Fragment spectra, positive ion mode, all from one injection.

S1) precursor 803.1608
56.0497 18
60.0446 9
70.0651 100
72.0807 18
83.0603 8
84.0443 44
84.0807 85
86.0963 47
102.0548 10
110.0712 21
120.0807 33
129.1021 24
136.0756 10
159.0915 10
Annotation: Small ions: 159.0915 C10H11N2+, 136.0756 C8H10NO+, 129.1021 C6H13N2O+, 120.0807 C8H10N+, 110.0712 C5H8N3+, 102.0548 C4H8NO2+, 86.0963 C5H12N+, 84.0807 C5H10N+, 84.0443 C4H6NO+, 83.0603 C4H7N2+, 72.0807 C4H10N+, 70.0651 C4H8N+, 60.0446 C2H6NO+, 56.0497 C3H6N+. Commonly read as 120.0807 (phenylalanine immonium), 110.0712 (histidine immonium), 86.0963 (leucine or isoleucine immonium), though other structures fit. Elutes at 564 s.

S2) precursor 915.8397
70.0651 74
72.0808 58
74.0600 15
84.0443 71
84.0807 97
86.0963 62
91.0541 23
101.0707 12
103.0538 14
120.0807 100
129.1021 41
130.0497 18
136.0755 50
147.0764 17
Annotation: Small ions: 147.0764 C5H11N2O3+, 136.0755 C8H10NO+, 130.0497 C5H8NO3+, 129.1021 C6H13N2O+, 120.0807 C8H10N+, 103.0538 C8H7+, 101.0707 C4H9N2O+, 91.0541 C7H7+, 86.0963 C5H12N+, 84.0807 C5H10N+, 84.0443 C4H6NO+, 74.0600 C3H8NO+, 72.0808 C4H10N+, 70.0651 C4H8N+. Commonly read as 136.0755 (tyrosine immonium), 120.0807 (phenylalanine immonium), 91.0541 (benzyl or tropylium), though other structures fit. Elutes at 565 s.

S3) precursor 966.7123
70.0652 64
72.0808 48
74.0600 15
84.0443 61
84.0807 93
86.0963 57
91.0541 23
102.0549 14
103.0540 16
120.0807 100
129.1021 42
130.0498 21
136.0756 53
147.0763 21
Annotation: Small ions: 147.0763 C5H11N2O3+, 136.0756 C8H10NO+, 130.0498 C5H8NO3+, 129.1021 C6H13N2O+, 120.0807 C8H10N+, 103.0540 C8H7+, 102.0549 C4H8NO2+, 91.0541 C7H7+, 86.0963 C5H12N+, 84.0807 C5H10N+, 84.0443 C4H6NO+, 74.0600 C3H8NO+, 72.0808 C4H10N+, 70.0652 C4H8N+. Commonly read as 136.0756 (tyrosine immonium), 120.0807 (phenylalanine immonium), 91.0541 (benzyl or tropylium), though other structures fit. Elutes at 566 s.

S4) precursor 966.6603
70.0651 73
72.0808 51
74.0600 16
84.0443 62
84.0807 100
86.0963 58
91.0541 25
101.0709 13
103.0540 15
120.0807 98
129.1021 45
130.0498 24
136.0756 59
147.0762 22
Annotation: Small ions: 147.0762 C5H11N2O3+, 136.0756 C8H10NO+, 130.0498 C5H8NO3+, 129.1021 C6H13N2O+, 120.0807 C8H10N+, 103.0540 C8H7+, 101.0709 C4H9N2O+, 91.0541 C7H7+, 86.0963 C5H12N+, 84.0807 C5H10N+, 84.0443 C4H6NO+, 74.0600 C3H8NO+, 72.0808 C4H10N+, 70.0651 C4H8N+. Commonly read as 136.0756 (tyrosine immonium), 120.0807 (phenylalanine immonium), 91.0541 (benzyl or tropylium), though other structures fit. Elutes at 568 s.

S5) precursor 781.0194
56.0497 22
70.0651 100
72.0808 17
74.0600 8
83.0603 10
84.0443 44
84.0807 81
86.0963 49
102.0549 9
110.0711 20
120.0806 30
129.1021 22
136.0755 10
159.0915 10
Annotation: Small ions: 159.0915 C10H11N2+, 129.1021 C6H13N2O+, 120.0806 C8H10N+, 110.0711 C5H8N3+, 102.0549 C4H8NO2+, 86.0963 C5H12N+, 84.0807 C5H10N+, 84.0443 C4H6NO+, 83.0603 C4H7N2+, 74.0600 C3H8NO+, 72.0808 C4H10N+, 70.0651 C4H8N+, 56.0497 C3H6N+. Commonly read as 120.0806 (phenylalanine immonium), 110.0711 (histidine immonium), 86.0963 (leucine or isoleucine immonium), though other structures fit. Elutes at 569 s.

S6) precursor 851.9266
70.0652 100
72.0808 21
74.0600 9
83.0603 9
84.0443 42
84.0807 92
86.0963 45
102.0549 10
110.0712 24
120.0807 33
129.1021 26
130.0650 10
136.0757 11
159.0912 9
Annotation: Small ions: 159.0912 C10H11N2+, 136.0757 C8H10NO+, 130.0650 C9H8N+, 129.1021 C6H13N2O+, 120.0807 C8H10N+, 110.0712 C5H8N3+, 102.0549 C4H8NO2+, 86.0963 C5H12N+, 84.0807 C5H10N+, 84.0443 C4H6NO+, 83.0603 C4H7N2+, 74.0600 C3H8NO+, 72.0808 C4H10N+, 70.0652 C4H8N+. Commonly read as 120.0807 (phenylalanine immonium), 110.0712 (histidine immonium), 86.0963 (leucine or isoleucine immonium), though other structures fit. Elutes at 571 s.

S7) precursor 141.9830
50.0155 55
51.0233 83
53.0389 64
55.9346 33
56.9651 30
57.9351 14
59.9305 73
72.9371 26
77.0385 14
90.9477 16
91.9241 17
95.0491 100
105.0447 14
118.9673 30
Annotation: Unknown. Elutes at 572 s.

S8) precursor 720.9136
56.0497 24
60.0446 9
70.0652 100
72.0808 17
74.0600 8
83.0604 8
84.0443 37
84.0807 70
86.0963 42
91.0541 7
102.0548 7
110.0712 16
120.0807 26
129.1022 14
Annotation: Small ions: 129.1022 C6H13N2O+, 120.0807 C8H10N+, 110.0712 C5H8N3+, 102.0548 C4H8NO2+, 91.0541 C7H7+, 86.0963 C5H12N+, 84.0807 C5H10N+, 84.0443 C4H6NO+, 83.0604 C4H7N2+, 74.0600 C3H8NO+, 72.0808 C4H10N+, 70.0652 C4H8N+, 60.0446 C2H6NO+, 56.0497 C3H6N+. Commonly read as 120.0807 (phenylalanine immonium), 110.0712 (histidine immonium), 86.0963 (leucine or isoleucine immonium), though other structures fit. Elutes at 572 s.

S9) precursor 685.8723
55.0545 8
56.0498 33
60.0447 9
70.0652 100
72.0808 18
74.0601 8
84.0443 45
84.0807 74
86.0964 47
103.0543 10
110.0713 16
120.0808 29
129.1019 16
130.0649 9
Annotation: Small ions: 130.0649 C9H8N+, 120.0808 C8H10N+, 103.0543 C8H7+, 86.0964 C5H12N+, 84.0807 C5H10N+, 84.0443 C4H6NO+, 74.0601 C3H8NO+, 72.0808 C4H10N+, 70.0652 C4H8N+, 60.0447 C2H6NO+, 56.0498 C3H6N+, 55.0545 C4H7+. Commonly read as 120.0808 (phenylalanine immonium), 86.0964 (leucine or isoleucine immonium), 84.0807 (lysine or pipecolate immonium), though other structures fit. Elutes at 572 s.

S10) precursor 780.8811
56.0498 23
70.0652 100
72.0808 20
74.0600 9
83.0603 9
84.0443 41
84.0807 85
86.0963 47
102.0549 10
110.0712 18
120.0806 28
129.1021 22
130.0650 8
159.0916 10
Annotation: Small ions: 159.0916 C10H11N2+, 130.0650 C9H8N+, 120.0806 C8H10N+, 110.0712 C5H8N3+, 102.0549 C4H8NO2+, 86.0963 C5H12N+, 84.0807 C5H10N+, 84.0443 C4H6NO+, 83.0603 C4H7N2+, 74.0600 C3H8NO+, 72.0808 C4H10N+, 70.0652 C4H8N+, 56.0498 C3H6N+. Commonly read as 120.0806 (phenylalanine immonium), 110.0712 (histidine immonium), 86.0963 (leucine or isoleucine immonium), though other structures fit. Elutes at 575 s.

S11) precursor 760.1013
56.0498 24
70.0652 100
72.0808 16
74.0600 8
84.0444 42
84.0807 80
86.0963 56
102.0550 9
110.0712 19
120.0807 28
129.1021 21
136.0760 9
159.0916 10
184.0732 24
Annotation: Small ions: 159.0916 C10H11N2+, 136.0760 C8H10NO+, 129.1021 C6H13N2O+, 120.0807 C8H10N+, 110.0712 C5H8N3+, 102.0550 C4H8NO2+, 86.0963 C5H12N+, 84.0807 C5H10N+, 84.0444 C4H6NO+, 74.0600 C3H8NO+, 72.0808 C4H10N+, 70.0652 C4H8N+, 56.0498 C3H6N+. Commonly read as 120.0807 (phenylalanine immonium), 110.0712 (histidine immonium), 84.0807 (lysine or pipecolate immonium), though other structures fit. Elutes at 578 s.

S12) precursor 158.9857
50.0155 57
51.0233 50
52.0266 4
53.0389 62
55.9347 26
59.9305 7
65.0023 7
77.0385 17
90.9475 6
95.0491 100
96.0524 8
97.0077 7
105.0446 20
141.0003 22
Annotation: Small ions: 51.0233 C4H3+. Elutes at 578 s.

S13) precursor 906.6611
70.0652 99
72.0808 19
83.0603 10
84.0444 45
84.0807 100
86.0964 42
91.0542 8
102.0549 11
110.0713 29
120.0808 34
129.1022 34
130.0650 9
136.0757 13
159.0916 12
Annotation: Small ions: 159.0916 C10H11N2+, 136.0757 C8H10NO+, 130.0650 C9H8N+, 129.1022 C6H13N2O+, 120.0808 C8H10N+, 102.0549 C4H8NO2+, 91.0542 C7H7+, 86.0964 C5H12N+, 84.0807 C5H10N+, 84.0444 C4H6NO+, 83.0603 C4H7N2+, 72.0808 C4H10N+, 70.0652 C4H8N+. Commonly read as 120.0808 (phenylalanine immonium), 86.0964 (leucine or isoleucine immonium), 84.0807 (lysine or pipecolate immonium), though other structures fit. Elutes at 578 s.

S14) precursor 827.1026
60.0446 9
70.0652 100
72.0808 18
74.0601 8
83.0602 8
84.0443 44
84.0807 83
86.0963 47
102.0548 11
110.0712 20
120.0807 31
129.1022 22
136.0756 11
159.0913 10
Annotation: Small ions: 159.0913 C10H11N2+, 136.0756 C8H10NO+, 129.1022 C6H13N2O+, 120.0807 C8H10N+, 110.0712 C5H8N3+, 102.0548 C4H8NO2+, 86.0963 C5H12N+, 84.0807 C5H10N+, 84.0443 C4H6NO+, 83.0602 C4H7N2+, 74.0601 C3H8NO+, 72.0808 C4H10N+, 70.0652 C4H8N+, 60.0446 C2H6NO+. Commonly read as 120.0807 (phenylalanine immonium), 110.0712 (histidine immonium), 86.0963 (leucine or isoleucine immonium), though other structures fit. Elutes at 578 s.

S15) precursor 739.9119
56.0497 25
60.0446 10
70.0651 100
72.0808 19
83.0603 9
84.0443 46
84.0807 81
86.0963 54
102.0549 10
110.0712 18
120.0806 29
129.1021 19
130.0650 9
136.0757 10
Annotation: Small ions: 136.0757 C8H10NO+, 130.0650 C9H8N+, 120.0806 C8H10N+, 110.0712 C5H8N3+, 102.0549 C4H8NO2+, 86.0963 C5H12N+, 84.0807 C5H10N+, 84.0443 C4H6NO+, 83.0603 C4H7N2+, 72.0808 C4H10N+, 70.0651 C4H8N+, 60.0446 C2H6NO+, 56.0497 C3H6N+. Commonly read as 120.0806 (phenylalanine immonium), 110.0712 (histidine immonium), 86.0963 (leucine or isoleucine immonium), though other structures fit. Elutes at 579 s.

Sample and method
Species: Homo sapiens
Mass spectrometer: Q Exactive
Run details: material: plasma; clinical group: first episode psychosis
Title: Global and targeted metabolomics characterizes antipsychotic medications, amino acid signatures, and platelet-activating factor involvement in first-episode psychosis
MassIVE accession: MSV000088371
